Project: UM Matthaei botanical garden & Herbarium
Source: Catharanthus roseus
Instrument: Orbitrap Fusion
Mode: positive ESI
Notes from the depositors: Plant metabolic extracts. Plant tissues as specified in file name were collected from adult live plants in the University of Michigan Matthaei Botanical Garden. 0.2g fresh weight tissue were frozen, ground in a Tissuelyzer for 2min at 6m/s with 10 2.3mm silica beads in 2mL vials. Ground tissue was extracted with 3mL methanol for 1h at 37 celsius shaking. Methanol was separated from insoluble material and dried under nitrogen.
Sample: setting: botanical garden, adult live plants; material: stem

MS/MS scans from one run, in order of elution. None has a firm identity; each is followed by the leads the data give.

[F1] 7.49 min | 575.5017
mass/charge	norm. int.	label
57.0706	20	C4H9+
67.0548	19	C5H7+
69.0704	15	C5H9+
71.0861	20	C5H11+
81.0703	30	C6H9+
83.0859	21	C6H11+
85.1015	13	C6H13+
93.0701	6	C7H9+
95.0858	34	C7H11+
97.1014	15	C7H13+
109.1013	21	C8H13+
111.1168	6	C8H15+
121.1011	9	C9H13+
123.1168	13	C9H15+
135.1167	6	C10H15+
239.2364	8	C16H31O+
263.2361	8	C18H31O+
575.5016	100	precursor
Annotation: Ion C37H67O4+, likely [M+H-H2O]+ of C37H68O5; structure open. (p = 0.75)

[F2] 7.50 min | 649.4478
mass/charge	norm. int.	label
59.0498	4
131.1066	4	C7H15O2+
177.0880	100	C9H14NaO2+
193.1192	39	C10H18NaO2+
207.0985	54	C10H16NaO3+
223.1297	99	C11H20NaO3+
251.1255	3
253.1401	60	C12H22NaO4+
269.1708	8
283.1497	3
299.1821	7	C14H28NaO5+
369.2236	6	C18H34NaO6+
Annotation: Ion formula probably C39H62NaO6+. This ion alone may not settle the call. (p = 0.54)

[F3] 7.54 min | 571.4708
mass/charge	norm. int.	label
55.0550	14	C4H7+
57.0706	13	C4H9+
67.0548	16	C5H7+
69.0704	30	C5H9+
71.0861	11	C5H11+
79.0547	14	C6H7+
81.0703	22	C6H9+
83.0859	36	C6H11+
93.0702	21	C7H9+
95.0858	21	C7H11+
97.1014	39	C7H13+
107.0856	14	C8H11+
109.1013	11	C8H13+
111.1169	15	C8H15+
121.1011	22	C9H13+
135.1166	14	C10H15+
261.2208	8	C18H29O+
571.4709	100	precursor
Annotation: Ion formula probably C37H63O4+.

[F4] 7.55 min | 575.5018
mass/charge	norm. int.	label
55.0549	7	C4H7+
57.0706	23	C4H9+
67.0548	21	C5H7+
69.0704	16	C5H9+
71.0861	20	C5H11+
81.0703	32	C6H9+
83.0860	23	C6H11+
85.1015	14	C6H13+
93.0701	8	C7H9+
95.0858	37	C7H11+
97.1014	20	C7H13+
109.1013	23	C8H13+
121.1012	7	C9H13+
123.1168	14	C9H15+
137.1323	7	C10H17+
239.2366	8	C16H31O+
263.2361	8	C18H31O+
575.5018	100	precursor
Annotation: Ion C37H67O4+, likely [M+H-H2O]+ of C37H68O5; structure open. (p = 0.75)

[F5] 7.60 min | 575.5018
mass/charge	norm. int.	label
55.0549	7	C4H7+
57.0705	21	C4H9+
67.0548	18	C5H7+
69.0704	14	C5H9+
71.0860	20	C5H11+
81.0703	34	C6H9+
83.0859	23	C6H11+
85.1015	13	C6H13+
93.0700	7	C7H9+
95.0858	38	C7H11+
97.1014	17	C7H13+
109.1012	22	C8H13+
111.1168	7	C8H15+
121.1011	8	C9H13+
123.1166	13	C9H15+
239.2361	9	C16H31O+
263.2369	8	C18H31O+
575.5015	100	precursor
Annotation: Ion C37H67O4+, likely [M+H-H2O]+ of C37H68O5; structure open. (p = 0.75)

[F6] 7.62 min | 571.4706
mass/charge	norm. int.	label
55.0549	15	C4H7+
57.0705	15	C4H9+
67.0548	16	C5H7+
69.0704	31	C5H9+
71.0860	11	C5H11+
79.0547	13	C6H7+
81.0703	21	C6H9+
83.0859	39	C6H11+
93.0702	23	C7H9+
95.0858	20	C7H11+
97.1014	35	C7H13+
107.0857	17	C8H11+
109.1012	13	C8H13+
111.1169	15	C8H15+
119.0855	8	C9H11+
121.1011	23	C9H13+
135.1166	16	C10H15+
571.4708	100	precursor
Annotation: Ion formula probably C37H63O4+.

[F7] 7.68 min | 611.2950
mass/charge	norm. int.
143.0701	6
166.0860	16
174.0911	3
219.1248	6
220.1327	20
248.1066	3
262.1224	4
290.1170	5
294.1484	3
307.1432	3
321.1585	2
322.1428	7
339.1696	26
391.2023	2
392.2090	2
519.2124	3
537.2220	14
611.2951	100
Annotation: Unknown.

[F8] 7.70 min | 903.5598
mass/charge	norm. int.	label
503.2452	11
537.2488	29	C32H33N4O4+
538.2570	24
547.2294	13	C30H33N3O7+•
564.2298	9
565.2430	49	C33H33N4O5+
575.2685	8	C35H35N4O4+
581.2753	8	C34H37N4O5+
591.2593	10	C35H35N4O5+
593.2345	10
597.2723	7	C34H37N4O6+
606.2413	10
607.2530	39	C35H35N4O6+
623.2443	9
624.2535	33
625.2639	100	C35H37N4O7+
885.5481	13
903.5565	46	precursor
Annotation: Tentatively C=Cc1c(C)c2cc3nc(c4c5nc(cc6[nH]c(cc1[nH]2)c(C)c6CC)C(C)=C5C(=O)OC4(O)C(=O)OC)C(CCC(=O)OCC=C(C)CCCC(C)CCCC(C)CCCC(C)C)C3C or a related isomer (C55H74N4O7, [M+H]+). Class: Tetrapyrroles and derivatives. (p = 0.61).
Structure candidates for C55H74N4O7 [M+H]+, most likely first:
0.61 C=Cc1c(C)c2cc3nc(c4c5nc(cc6[nH]c(cc1[nH]2)c(C)c6CC)C(C)=C5C(=O)OC4(O)C(=O)OC)C(CCC(=O)OCC=C(C)CCCC(C)CCCC(C)CCCC(C)C)C3C
0.39 not listed
